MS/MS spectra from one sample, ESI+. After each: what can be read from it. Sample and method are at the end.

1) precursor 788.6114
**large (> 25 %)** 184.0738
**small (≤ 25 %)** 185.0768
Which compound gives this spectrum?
Likely formula C44H86NO8P ([M+H]+, ion C44H87NO8P+). A better scan would help confirm this. Observed at 455 s.
Peak formulas, by exact mass: 184.0738 C5H15NO4P+

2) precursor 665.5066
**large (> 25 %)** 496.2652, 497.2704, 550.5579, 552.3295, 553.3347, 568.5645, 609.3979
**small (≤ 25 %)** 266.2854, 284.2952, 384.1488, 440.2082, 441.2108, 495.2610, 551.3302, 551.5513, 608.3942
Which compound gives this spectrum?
Ion formula C41H70NaO5+; adduct and structure open. This ion alone may not settle the call. Observed at 456 s.

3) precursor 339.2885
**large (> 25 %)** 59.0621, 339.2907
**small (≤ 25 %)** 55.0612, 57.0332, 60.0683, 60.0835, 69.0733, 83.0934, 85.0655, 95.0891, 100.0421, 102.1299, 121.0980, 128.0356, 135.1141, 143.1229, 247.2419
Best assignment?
Ion formula C21H39O3+; adduct and structure open. A better scan would help confirm this. Observed at 476 s.

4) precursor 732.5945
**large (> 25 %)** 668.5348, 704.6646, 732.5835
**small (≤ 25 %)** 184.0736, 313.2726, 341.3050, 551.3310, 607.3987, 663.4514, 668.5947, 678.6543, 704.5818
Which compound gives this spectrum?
Tentative composition C41H83NO7P+. Some main peaks are unassigned, so the spectrum may be mixed. Observed at 486 s.

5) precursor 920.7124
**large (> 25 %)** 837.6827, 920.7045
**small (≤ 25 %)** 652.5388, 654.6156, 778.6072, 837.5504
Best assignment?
Tentative composition C50H98NO13+. Observed at 491 s.

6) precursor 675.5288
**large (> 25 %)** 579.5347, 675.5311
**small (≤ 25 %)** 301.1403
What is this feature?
Tentative composition C43H72NaO4+. This ion alone may not settle the call. Observed at 501 s.

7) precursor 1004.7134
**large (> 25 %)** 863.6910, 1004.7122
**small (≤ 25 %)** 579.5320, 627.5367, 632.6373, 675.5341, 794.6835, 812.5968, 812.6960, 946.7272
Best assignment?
Tentative composition C61H99NO8P+. A better scan would help confirm this. Observed at 502 s.
Peak formulas, by exact mass: 1004.7122 C61H99NO8P+ (precursor) | 812.5968 C49H83NO6P+ | 632.6373 C42H82NO2+ | 627.5367 C41H71O4+

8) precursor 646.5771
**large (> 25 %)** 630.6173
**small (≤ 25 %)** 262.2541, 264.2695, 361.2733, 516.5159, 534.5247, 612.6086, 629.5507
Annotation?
Reads as inorganic or metal-containing ion. A better scan would help confirm this. Observed at 509 s.

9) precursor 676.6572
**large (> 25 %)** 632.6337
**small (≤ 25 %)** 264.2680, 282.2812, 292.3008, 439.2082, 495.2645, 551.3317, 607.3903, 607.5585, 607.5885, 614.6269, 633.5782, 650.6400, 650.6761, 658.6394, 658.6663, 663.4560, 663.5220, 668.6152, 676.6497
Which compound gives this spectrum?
Candidate ion formulas, none certain: C44H86NO3+ (score 0.23, explains 36%). Observed at 532 s.

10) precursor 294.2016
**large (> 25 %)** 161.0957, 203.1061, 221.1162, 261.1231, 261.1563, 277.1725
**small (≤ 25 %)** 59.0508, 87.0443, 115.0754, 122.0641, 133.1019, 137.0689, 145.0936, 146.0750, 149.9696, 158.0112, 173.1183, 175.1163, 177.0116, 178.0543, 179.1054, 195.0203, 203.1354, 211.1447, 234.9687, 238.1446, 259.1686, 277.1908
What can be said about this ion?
By mass alone: 133.1019 C10H13+, 87.0443 C4H7O2+, 59.0508 C3H7O+. Observed at 536 s.

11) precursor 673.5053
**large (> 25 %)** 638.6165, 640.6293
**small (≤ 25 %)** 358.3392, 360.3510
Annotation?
Reads as inorganic or metal-containing ion. A better scan would help confirm this. Observed at 552 s.

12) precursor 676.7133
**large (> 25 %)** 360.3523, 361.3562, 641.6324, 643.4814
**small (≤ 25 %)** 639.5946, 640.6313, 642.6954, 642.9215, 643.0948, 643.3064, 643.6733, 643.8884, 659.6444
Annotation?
Reads as inorganic or metal-containing ion. Observed at 554 s.

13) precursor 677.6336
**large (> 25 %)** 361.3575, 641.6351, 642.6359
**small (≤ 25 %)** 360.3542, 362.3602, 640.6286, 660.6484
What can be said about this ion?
Reads as inorganic or metal-containing ion. Observed at 554 s.

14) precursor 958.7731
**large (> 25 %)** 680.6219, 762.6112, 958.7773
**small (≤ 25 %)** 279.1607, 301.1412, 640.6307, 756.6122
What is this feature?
Tentative composition C56H105NNaO9+. This ion alone may not settle the call. Observed at 555 s.
Peak formulas, by exact mass: 958.7773 C56H105NNaO9+ (precursor) | 756.6122 C45H83NNaO6+ | 640.6307 C40H82NO4+ | 301.1412 C16H22NaO4+ | 279.1607 C16H23O4+

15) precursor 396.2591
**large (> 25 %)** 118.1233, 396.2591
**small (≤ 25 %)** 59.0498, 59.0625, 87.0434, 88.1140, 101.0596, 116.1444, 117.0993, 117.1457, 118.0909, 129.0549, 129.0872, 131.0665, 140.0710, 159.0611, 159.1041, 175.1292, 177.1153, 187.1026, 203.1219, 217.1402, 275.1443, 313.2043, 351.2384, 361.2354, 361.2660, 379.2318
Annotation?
Candidate ion formulas, none certain: C18H38NO8+ (score 0.57, explains 56%). Assuming C18H38NO8+: fragment formulas: 379.2318 C18H35O8+, 351.2384 C17H35O7+, 313.2043 C17H29O5+, 129.0549 C6H9O3+, 101.0596 C5H9O2+, 87.0434 C4H7O2+, 59.0498 C3H7O+. Neutral losses: NH3 to 379.2318, CH3NO to 351.2384. Observed at 576 s.

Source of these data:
Source: Mus musculus
This injection: sex: male; genotype: ABCA1/ABCG1 double knockout, RPE specific (Tyrosinase Cre); method: QTOF positive mode; time: 1 year old; material: retinal tissue
Data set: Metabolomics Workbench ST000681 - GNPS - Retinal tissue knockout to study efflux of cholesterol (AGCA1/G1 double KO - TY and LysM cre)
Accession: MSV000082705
